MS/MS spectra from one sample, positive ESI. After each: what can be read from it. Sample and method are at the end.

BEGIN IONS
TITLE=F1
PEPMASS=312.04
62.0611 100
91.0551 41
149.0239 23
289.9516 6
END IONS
Fragments with one fitting formula: 91.0551 C7H7+, 62.0611 C2H8NO+. Retention 690 s.

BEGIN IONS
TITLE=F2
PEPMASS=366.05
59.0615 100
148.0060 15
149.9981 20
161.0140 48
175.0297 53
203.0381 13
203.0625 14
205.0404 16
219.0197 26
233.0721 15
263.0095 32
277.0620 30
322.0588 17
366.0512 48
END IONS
Fragments with one fitting formula: 59.0615 C2H7N2+. Retention 721 s.

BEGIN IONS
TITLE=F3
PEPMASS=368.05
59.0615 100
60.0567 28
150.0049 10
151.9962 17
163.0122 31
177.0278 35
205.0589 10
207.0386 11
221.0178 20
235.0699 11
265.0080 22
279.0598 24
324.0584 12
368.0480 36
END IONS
Fragments with one fitting formula: 59.0615 C2H7N2+. Retention 723 s.

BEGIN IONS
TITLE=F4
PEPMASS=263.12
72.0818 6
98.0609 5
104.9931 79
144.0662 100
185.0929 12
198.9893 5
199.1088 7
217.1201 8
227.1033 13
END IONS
Fragments with one fitting formula: 98.0609 C5H8NO+, 72.0818 C4H10N+. Retention 741 s.

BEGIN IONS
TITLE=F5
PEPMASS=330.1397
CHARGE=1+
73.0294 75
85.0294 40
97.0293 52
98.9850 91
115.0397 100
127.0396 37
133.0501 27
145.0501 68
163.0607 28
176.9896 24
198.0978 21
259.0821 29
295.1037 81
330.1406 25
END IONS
Fragments with one fitting formula: 127.0396 C6H7O3+, 115.0397 C5H7O3+, 97.0293 C5H5O2+, 85.0294 C4H5O2+, 73.0294 C3H5O2+. Retention 706 s.

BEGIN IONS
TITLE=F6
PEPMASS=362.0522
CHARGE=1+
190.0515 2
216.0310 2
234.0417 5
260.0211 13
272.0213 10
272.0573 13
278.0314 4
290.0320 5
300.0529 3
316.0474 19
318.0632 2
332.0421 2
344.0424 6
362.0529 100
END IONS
Unknown. Retention 694 s.

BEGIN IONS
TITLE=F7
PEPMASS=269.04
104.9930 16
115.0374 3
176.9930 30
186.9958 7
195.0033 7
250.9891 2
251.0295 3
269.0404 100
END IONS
Unassigned. Retention 720 s.

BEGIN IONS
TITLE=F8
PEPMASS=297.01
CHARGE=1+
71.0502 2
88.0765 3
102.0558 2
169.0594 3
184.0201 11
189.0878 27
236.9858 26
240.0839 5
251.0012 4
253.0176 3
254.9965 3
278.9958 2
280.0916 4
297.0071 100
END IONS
Fragments with one fitting formula: 88.0765 C4H10NO+, 71.0502 C4H7O+. Retention 760 s.

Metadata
Sample origin: Avena barbata
Acquired on: Q Exactive
Preparation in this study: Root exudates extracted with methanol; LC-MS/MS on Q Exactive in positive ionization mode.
This injection: extract: methanol; setting: hydroponic culture; material: root exudate; method: positive mode, MS/MS, Q Exactive; time: 3 weeks
Study: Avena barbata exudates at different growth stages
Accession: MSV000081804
